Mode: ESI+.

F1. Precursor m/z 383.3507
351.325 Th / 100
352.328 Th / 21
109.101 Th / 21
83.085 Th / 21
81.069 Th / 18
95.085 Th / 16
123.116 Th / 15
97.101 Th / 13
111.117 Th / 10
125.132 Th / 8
Ion C24H47O3+, likely [M+H]+ of C24H46O3; structure open. Confidence 0.86. It comes off at 1033 s.
Peak assignments: 351.325: C23H43O2+ loss of CH4O | 125.132: C9H17+ | 123.116: C9H15+ | 111.117: C8H15+ | 109.101: C8H13+ | 97.101: C7H13+ | 95.085: C7H11+ | 83.085: C6H11+ | 81.069: C6H9+

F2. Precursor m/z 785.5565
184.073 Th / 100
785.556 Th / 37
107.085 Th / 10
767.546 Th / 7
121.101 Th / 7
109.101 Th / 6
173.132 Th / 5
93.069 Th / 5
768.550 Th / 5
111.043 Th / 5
Small ions: 173.132 C13H17+, 121.101 C9H13+, 109.101 C8H13+, 107.085 C8H11+, 93.069 C7H9+. No confident formula. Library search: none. It comes off at 1035 s.

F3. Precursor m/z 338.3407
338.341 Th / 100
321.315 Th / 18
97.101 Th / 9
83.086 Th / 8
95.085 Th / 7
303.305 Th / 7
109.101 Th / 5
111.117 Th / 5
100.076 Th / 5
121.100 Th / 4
Ion C22H44NO+, likely [M+H]+ of C22H43NO; structure open. Confidence 0.96. It comes off at 1046 s.
Peak assignments: 338.341: C22H44NO+ precursor | 321.315: C22H41O+ loss of NH3 | 303.305: C22H39+ loss of H2O + NH3 | 121.100: C9H13+ | 111.117: C8H15+ | 109.101: C8H13+ | 100.076: C5H10NO+ | 97.101: C7H13+ | 95.085: C7H11+ | 83.086: C6H11+

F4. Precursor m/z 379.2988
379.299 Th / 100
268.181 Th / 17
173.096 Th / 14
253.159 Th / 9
Ion formula probably C27H39O+. Confidence 0.83. It comes off at 1056 s.
Peak assignments: 379.299: C27H39O+ precursor | 268.181: C19H24O+• | 253.159: C18H21O+ | 173.096: C12H13O+

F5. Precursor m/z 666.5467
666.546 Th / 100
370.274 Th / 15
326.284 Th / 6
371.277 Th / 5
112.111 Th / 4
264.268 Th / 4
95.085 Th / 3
Small ions: 112.111 C7H14N+, 95.085 C7H11+. No confident formula. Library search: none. It comes off at 1059 s.

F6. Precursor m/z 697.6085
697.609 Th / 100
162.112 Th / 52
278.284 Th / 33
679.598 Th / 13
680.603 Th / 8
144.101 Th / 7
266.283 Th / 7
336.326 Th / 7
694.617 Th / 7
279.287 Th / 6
Ion formula probably C41H81N2O6+. Confidence 0.51. It comes off at 1064 s.
Peak assignments: 697.609: C41H81N2O6+ precursor | 679.598: C41H79N2O5+ loss of H2O | 336.326: C22H42NO+ | 278.284: C19H36N+ | 266.283: C18H36N+ | 162.112: C7H16NO3+ | 144.101: C7H14NO2+

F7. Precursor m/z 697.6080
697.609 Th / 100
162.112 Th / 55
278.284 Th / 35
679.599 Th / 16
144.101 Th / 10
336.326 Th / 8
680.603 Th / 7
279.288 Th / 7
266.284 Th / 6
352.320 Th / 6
Ion formula probably C41H81N2O6+. Confidence 0.51. It comes off at 1065 s.
Peak assignments: 697.609: C41H81N2O6+ precursor | 679.599: C41H79N2O5+ loss of H2O | 352.320: C22H42NO2+ | 336.326: C22H42NO+ | 278.284: C19H36N+ | 266.284: C18H36N+ | 162.112: C7H16NO3+ | 144.101: C7H14NO2+

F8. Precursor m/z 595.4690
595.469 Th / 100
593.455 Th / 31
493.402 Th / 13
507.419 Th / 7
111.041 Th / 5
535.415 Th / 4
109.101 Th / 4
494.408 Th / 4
Small ions: 109.101 C8H13+. Candidate ion formulas, none certain: C39H63O4+ (89% of fragment height). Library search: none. It comes off at 1074 s.

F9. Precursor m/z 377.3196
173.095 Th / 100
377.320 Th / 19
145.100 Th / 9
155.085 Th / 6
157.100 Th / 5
Composition C28H41+; not identified further. This scan alone may not settle the call. Much of the strong signal is not assigned to this ion. It comes off at 1076 s.

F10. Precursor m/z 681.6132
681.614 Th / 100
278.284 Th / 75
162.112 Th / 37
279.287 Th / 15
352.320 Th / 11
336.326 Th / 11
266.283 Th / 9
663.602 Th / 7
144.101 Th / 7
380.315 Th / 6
Candidate ion formulas, none certain: C41H81N2O5+ (78% of fragment height). Top candidate: [M+H]+ of C41H80N2O5. Assuming C41H81N2O5+: main product ions: 663.602 C41H79N2O4+, 380.315 C23H42NO3+, 352.320 C22H42NO2+, 336.326 C22H42NO+, 278.284 C19H36N+, 266.283 C18H36N+, 162.112 C7H16NO3+, 144.101 C7H14NO2+. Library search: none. It comes off at 1076 s.

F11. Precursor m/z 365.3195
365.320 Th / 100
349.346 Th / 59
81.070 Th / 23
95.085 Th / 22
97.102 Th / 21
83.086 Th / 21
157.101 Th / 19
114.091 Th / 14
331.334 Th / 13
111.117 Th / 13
Ion formula probably C27H41+. This scan alone may not settle the call. Confidence 0.89. It comes off at 1079 s.
Peak assignments: 365.320: C27H41+ precursor | 157.101: C12H13+ | 111.117: C8H15+ | 97.102: C7H13+ | 95.085: C7H11+ | 83.086: C6H11+ | 81.070: C6H9+

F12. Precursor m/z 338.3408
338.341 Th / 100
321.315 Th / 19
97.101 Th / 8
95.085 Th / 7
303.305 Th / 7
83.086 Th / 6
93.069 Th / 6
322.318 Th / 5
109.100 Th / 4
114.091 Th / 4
Ion C22H44NO+, likely [M+H]+ of C22H43NO; structure open. Confidence 0.91. It comes off at 1080 s.
Peak assignments: 338.341: C22H44NO+ precursor | 321.315: C22H41O+ loss of NH3 | 303.305: C22H39+ loss of H2O + NH3 | 114.091: C6H12NO+ | 109.100: C8H13+ | 97.101: C7H13+ | 95.085: C7H11+ | 93.069: C7H9+ | 83.086: C6H11+

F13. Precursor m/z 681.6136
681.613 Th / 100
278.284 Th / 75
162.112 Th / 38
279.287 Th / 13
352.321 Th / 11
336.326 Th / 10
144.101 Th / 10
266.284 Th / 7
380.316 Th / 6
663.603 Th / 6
Candidate ion formulas, none certain: C41H81N2O5+ (80% of fragment height). Top candidate: [M+H]+ of C41H80N2O5. Assuming C41H81N2O5+: assigned ions: 663.603 C41H79N2O4+, 380.316 C23H42NO3+, 352.321 C22H42NO2+, 336.326 C22H42NO+, 278.284 C19H36N+, 266.284 C18H36N+, 162.112 C7H16NO3+, 144.101 C7H14NO2+. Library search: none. It comes off at 1081 s.

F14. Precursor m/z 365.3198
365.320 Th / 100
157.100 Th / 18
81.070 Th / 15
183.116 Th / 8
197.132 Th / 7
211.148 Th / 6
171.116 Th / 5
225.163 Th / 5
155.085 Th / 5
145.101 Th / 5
Ion C27H41+, likely [M+H-2H2O]+ of C27H44O2; structure open. Confidence 0.81. It comes off at 1082 s.
Peak assignments: 365.320: C27H41+ precursor | 225.163: C17H21+ | 211.148: C16H19+ | 197.132: C15H17+ | 183.116: C14H15+ | 171.116: C13H15+ | 157.100: C12H13+ | 155.085: C12H11+ | 145.101: C11H13+ | 81.070: C6H9+

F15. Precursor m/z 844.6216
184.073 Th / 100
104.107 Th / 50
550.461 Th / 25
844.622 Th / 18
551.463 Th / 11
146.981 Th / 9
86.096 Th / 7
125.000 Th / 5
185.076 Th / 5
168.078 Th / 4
Ion formula probably C50H87NO7P+. Confidence 0.66. It comes off at 1302 s.
Peak assignments: 844.622: C50H87NO7P+ precursor | 184.073: C5H15NO4P+ | 168.078: C5H15NO3P+ | 125.000: C2H6O4P+ | 104.107: C5H14NO+ | 86.096: C5H12N+

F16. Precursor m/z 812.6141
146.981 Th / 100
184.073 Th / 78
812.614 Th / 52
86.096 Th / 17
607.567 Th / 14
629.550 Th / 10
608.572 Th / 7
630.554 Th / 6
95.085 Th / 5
Ion formula probably C46H87NO8P+. This scan alone may not settle the call. Confidence 0.85. It comes off at 1303 s.
Peak assignments: 812.614: C46H87NO8P+ precursor | 629.550: C41H73O4+ | 184.073: C5H15NO4P+ | 95.085: C7H11+ | 86.096: C5H12N+

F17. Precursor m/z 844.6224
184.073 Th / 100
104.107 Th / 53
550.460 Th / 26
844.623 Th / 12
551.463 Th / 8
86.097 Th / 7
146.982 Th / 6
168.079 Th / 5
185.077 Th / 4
Ion formula probably C50H87NO7P+. Confidence 0.66. It comes off at 1304 s.
Peak assignments: 844.623: C50H87NO7P+ precursor | 184.073: C5H15NO4P+ | 168.079: C5H15NO3P+ | 104.107: C5H14NO+ | 86.097: C5H12N+

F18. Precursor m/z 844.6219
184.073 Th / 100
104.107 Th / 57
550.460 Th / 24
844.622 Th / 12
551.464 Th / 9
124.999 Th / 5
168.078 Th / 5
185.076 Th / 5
Ion formula probably C50H87NO7P+. Confidence 0.66. It comes off at 1306 s.
Peak assignments: 844.622: C50H87NO7P+ precursor | 184.073: C5H15NO4P+ | 168.078: C5H15NO3P+ | 124.999: C2H6O4P+ | 104.107: C5H14NO+

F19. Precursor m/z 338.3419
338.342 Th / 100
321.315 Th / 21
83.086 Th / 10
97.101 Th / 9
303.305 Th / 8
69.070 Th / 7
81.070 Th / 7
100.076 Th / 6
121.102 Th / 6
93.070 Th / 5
A weak lead: FA 22:1 amide, C22H43NO, [M+H]+. Confidence 0.50. It comes off at 1480 s.
Peak assignments: 338.342: C22H44NO+ precursor | 321.315: C22H41O+ loss of NH3 | 303.305: C22H39+ loss of H2O + NH3 | 100.076: C5H10NO+ | 97.101: C7H13+ | 93.070: C7H9+ | 83.086: C6H11+ | 81.070: C6H9+ | 69.070: C5H9+

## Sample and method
Organism: Discodermia (sponge)
Preparation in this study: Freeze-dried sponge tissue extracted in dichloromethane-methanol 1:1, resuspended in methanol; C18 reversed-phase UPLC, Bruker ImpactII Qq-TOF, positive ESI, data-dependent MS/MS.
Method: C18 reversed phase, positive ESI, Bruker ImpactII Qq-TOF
Extract: dichloromethane-methanol (1:1)
Setting: Solomon Islands
Material: frozen sponge tissue
Dataset: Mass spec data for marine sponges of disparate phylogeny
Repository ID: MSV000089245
